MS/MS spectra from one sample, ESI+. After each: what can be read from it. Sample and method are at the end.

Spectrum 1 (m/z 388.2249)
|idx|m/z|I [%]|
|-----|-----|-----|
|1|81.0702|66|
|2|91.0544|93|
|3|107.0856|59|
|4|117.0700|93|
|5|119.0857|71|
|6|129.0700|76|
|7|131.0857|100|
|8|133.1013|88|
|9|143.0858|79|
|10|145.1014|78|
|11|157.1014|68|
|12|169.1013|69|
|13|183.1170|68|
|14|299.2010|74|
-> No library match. Candidate ion formulas, none certain: C19H35NO5P+ (100% of fragment height). Small ions: 169.1013 C13H13+, 157.1014 C12H13+, 145.1014 C11H13+, 143.0858 C11H11+, 133.1013 C10H13+, 131.0857 C10H11+, 129.0700 C10H9+, 119.0857 C9H11+, 117.0700 C9H9+, 107.0856 C8H11+, 91.0544 C7H7+, 81.0702 C6H9+. tR 9.3 min.

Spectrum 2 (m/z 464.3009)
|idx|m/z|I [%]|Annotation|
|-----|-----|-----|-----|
|1|93.0700|49|C7H9+|
|2|104.1071|85|C5H14NO+|
|3|109.1014|79|C8H13+|
|4|121.1013|65|C9H13+|
|5|135.1170|67|C10H15+|
|6|151.1117|54|C10H15O+|
|7|159.1170|48|C12H15+|
|8|171.1168|58|C13H15+|
|9|185.1326|48|C14H17+|
|10|226.1467|70||
|11|227.1497|57||
|12|422.2420|100||
|13|428.2802|50|C26H38NO4+ (loss of 2 H2O)|
|14|446.2909|51|C26H40NO5+ (loss of H2O)|
-> Ion formula C26H42NO6+; adduct and structure open. Confidence 1.00. tR 9.4 min.

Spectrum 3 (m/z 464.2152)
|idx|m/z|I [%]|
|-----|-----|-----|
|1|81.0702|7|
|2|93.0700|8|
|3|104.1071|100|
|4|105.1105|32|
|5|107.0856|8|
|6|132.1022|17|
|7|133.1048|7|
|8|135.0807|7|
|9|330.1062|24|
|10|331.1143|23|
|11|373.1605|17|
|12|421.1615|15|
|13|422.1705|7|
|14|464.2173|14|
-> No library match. No formula scored well. Small ions: 135.0807 C9H11O+, 132.1022 C6H14NO2+, 107.0856 C8H11+, 104.1071 C5H14NO+, 93.0700 C7H9+, 81.0702 C6H9+. tR 9.5 min.

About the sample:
Source given for the study: Ocean Environmental Samples
Mass spectrometer: Q Exactive
Study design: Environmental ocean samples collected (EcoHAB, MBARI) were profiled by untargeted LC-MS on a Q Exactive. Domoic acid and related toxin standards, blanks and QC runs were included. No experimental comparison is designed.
Method: Q Exactive
Data set: 220420 EcoHABMBARI0421 EnvMetabOrbi
